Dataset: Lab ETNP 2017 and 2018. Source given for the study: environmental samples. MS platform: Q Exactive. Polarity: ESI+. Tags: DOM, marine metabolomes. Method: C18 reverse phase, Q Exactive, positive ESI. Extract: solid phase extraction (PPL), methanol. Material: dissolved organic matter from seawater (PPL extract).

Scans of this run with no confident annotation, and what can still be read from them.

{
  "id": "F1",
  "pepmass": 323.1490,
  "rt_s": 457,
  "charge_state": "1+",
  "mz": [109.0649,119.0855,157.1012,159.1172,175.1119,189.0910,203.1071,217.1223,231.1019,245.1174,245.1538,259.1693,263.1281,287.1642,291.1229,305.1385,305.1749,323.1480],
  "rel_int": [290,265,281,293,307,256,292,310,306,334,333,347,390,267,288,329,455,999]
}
Ion C17H23O6+, likely [M+H]+ of C17H22O6; structure open. Estimated probability 0.79.
Assigned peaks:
  323.1480 C17H23O6+ (precursor)
  305.1385 C17H21O5+ loss of H2O
  291.1229 C16H19O5+ loss of CH4O
  263.1281 C15H19O4+ loss of C2H4O2
  245.1538 C16H21O2+ loss of CH2O4
  245.1174 C15H17O3+ loss of C2H6O3
  231.1019 C14H15O3+ loss of C3H8O3
  217.1223 C14H17O2+
  203.1071 C13H15O2+
  189.0910 C12H13O2+
  175.1119 C12H15O+
  159.1172 C12H15+
  157.1012 C12H13+
  119.0855 C9H11+
  109.0649 C7H9O+

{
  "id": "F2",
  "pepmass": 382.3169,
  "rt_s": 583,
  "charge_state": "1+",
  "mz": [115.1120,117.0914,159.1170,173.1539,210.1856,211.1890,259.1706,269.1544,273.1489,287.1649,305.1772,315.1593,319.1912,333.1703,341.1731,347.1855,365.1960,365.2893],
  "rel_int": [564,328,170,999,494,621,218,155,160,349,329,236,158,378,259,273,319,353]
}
Composition C19H44NO6+; not identified further. This scan alone may not settle the call.

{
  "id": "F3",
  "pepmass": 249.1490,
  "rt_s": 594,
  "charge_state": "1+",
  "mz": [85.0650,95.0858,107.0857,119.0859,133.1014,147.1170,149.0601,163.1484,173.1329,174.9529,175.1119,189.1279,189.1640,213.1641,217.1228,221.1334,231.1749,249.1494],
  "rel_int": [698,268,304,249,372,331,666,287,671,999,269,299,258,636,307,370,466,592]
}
Composition C15H21O3+; not identified further. Estimated probability 1.00.
Assigned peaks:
  249.1494 C15H21O3+ (precursor)
  217.1228 C14H17O2+ loss of CH4O
  189.1279 C13H17O+ loss of C2H4O2
  175.1119 C12H15O+ loss of C3H6O2
  173.1329 C13H17+ loss of C2H4O3
  163.1484 C12H19+ loss of C3H2O3
  149.0601 C9H9O2+
  147.1170 C11H15+
  133.1014 C10H13+
  119.0859 C9H11+
  107.0857 C8H11+
  95.0858 C7H11+
  85.0650 C5H9O+

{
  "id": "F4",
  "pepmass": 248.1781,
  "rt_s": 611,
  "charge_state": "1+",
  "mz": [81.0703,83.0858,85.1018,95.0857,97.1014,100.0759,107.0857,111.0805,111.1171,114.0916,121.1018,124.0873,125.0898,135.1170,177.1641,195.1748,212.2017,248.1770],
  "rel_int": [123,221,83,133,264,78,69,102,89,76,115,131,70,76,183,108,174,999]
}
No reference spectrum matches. No formula scored well. Losses from the precursor: HCl to 212.2017. By mass alone: 124.0873 C6H10N3+, 121.1018 C9H13+, 114.0916 C6H12NO+, 111.1171 C8H15+, 100.0759 C5H10NO+, 97.1014 C7H13+, 85.1018 C6H13+, 83.0858 C6H11+, 81.0703 C6H9+.

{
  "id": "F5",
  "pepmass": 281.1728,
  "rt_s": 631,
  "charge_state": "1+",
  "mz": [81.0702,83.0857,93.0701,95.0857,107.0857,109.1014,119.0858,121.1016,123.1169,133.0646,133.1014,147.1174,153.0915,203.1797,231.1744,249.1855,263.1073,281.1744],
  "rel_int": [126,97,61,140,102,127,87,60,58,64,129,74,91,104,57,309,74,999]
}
Ion C14H26NaO4+, likely [M+Na]+ of C14H26O4; structure open. Estimated probability 0.71.
Assigned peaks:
  281.1744 C14H26NaO4+ (precursor)
  153.0915 C9H13O2+
  147.1174 C11H15+
  133.1014 C10H13+
  133.0646 C9H9O+
  123.1169 C9H15+
  121.1016 C9H13+
  119.0858 C9H11+
  109.1014 C8H13+
  107.0857 C8H11+
  95.0857 C7H11+
  93.0701 C7H9+
  83.0857 C6H11+
  81.0702 C6H9+

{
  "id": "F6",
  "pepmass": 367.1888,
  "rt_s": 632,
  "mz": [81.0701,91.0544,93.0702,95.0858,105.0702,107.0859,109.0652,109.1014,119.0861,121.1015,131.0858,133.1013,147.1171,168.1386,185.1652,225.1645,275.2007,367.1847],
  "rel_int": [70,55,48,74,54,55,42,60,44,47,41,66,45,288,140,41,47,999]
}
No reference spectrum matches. No formula scored well. By mass alone: 168.1386 C10H18NO+, 147.1171 C11H15+, 133.1013 C10H13+, 131.0858 C10H11+, 121.1015 C9H13+, 119.0861 C9H11+, 109.1014 C8H13+, 109.0652 C7H9O+, 107.0859 C8H11+, 105.0702 C8H9+, 95.0858 C7H11+, 93.0702 C7H9+, 91.0544 C7H7+, 81.0701 C6H9+. Commonly read as 91.0544 (benzyl or tropylium), though other structures fit.

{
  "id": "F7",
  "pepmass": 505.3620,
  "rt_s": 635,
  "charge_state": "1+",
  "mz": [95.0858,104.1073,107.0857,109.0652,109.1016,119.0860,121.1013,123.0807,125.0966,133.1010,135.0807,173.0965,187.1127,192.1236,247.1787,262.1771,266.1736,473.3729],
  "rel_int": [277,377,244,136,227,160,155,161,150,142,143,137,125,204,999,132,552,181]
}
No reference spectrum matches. Formula candidates: C27H50N2NaO5+ (100% of fragment height). By mass alone: 135.0807 C9H11O+, 133.1010 C10H13+, 125.0966 C8H13O+, 123.0807 C8H11O+, 121.1013 C9H13+, 119.0860 C9H11+, 109.1016 C8H13+, 109.0652 C7H9O+, 107.0857 C8H11+, 104.1073 C5H14NO+, 95.0858 C7H11+. Commonly read as 104.1073 (choline), though other structures fit.

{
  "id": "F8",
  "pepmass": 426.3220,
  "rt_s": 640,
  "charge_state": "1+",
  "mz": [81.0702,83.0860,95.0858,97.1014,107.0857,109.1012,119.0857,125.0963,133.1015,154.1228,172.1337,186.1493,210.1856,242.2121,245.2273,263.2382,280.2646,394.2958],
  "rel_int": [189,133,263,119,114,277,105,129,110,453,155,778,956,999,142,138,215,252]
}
Composition C24H44NO5+; not identified further. This scan alone may not settle the call. Estimated probability 0.93.
Assigned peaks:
  394.2958 C23H40NO4+ loss of CH4O
  280.2646 C18H34NO+
  263.2382 C18H31O+
  245.2273 C18H29+
  242.2121 C14H28NO2+
  210.1856 C13H24NO+
  186.1493 C10H20NO2+
  172.1337 C9H18NO2+
  154.1228 C9H16NO+
  133.1015 C10H13+
  125.0963 C8H13O+
  119.0857 C9H11+
  109.1012 C8H13+
  107.0857 C8H11+
  97.1014 C7H13+
  95.0858 C7H11+
  83.0860 C6H11+
  81.0702 C6H9+

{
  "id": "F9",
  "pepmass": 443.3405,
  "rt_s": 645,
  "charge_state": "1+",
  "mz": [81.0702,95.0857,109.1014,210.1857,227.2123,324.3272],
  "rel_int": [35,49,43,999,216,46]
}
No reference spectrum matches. Formula candidates: C23H47N4O2S+ (93% of fragment height); C24H48N2O3P+ (96% of fragment height).

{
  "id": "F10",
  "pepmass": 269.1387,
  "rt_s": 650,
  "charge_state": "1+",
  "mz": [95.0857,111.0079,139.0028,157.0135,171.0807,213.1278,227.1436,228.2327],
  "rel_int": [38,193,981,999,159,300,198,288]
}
Ion formula probably C14H21O5+. Estimated probability 0.66.
Assigned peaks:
  171.0807 C12H11O+ loss of C2H10O4
  157.0135 C6H5O5+
  111.0079 C5H3O3+

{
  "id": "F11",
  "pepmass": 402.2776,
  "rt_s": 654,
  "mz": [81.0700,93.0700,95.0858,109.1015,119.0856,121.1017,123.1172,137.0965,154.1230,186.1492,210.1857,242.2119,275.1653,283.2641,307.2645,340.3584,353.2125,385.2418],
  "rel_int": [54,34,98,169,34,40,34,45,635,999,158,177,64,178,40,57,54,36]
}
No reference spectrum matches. Formula candidates: C21H41NO4P+ (90% of fragment height). By mass alone: 154.1230 C9H16NO+, 109.1015 C8H13+, 95.0858 C7H11+, 81.0700 C6H9+.

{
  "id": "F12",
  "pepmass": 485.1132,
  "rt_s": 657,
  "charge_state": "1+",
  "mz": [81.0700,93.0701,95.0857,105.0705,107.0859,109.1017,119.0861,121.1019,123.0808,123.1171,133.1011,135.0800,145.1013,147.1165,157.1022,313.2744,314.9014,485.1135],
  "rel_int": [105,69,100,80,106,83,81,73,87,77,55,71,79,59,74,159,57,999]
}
Composition C23H21F3N2NaO3S+; not identified further. This ion alone may not settle the call. Estimated probability 0.90.
Assigned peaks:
  485.1135 C23H21F3N2NaO3S+ (precursor)
  147.1165 C11H15+
  145.1013 C11H13+
  135.0800 C9H11O+
  133.1011 C10H13+
  123.1171 C9H15+
  123.0808 C8H11O+
  109.1017 C8H13+
  107.0859 C8H11+
  95.0857 C7H11+
  93.0701 C7H9+
  81.0700 C6H9+

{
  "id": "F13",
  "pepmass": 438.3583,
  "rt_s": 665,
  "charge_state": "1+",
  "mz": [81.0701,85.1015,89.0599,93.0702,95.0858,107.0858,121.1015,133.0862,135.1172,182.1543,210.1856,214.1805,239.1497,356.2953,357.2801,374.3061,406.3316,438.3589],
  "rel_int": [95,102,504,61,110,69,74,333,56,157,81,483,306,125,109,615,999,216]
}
Ion C26H48NO4+, likely [M+H]+ of C26H47NO4; structure open. Estimated probability 0.85.
Assigned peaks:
  438.3589 C26H48NO4+ (precursor)
  406.3316 C25H44NO3+ loss of CH4O
  374.3061 C24H40NO2+ loss of C2H8O2
  357.2801 C24H37O2+ loss of C2H11NO2
  356.2953 C24H38NO+ loss of C2H10O3
  214.1805 C12H24NO2+
  210.1856 C13H24NO+
  182.1543 C11H20NO+
  135.1172 C10H15+
  121.1015 C9H13+
  107.0858 C8H11+
  95.0858 C7H11+
  93.0702 C7H9+
  85.1015 C6H13+
  81.0701 C6H9+
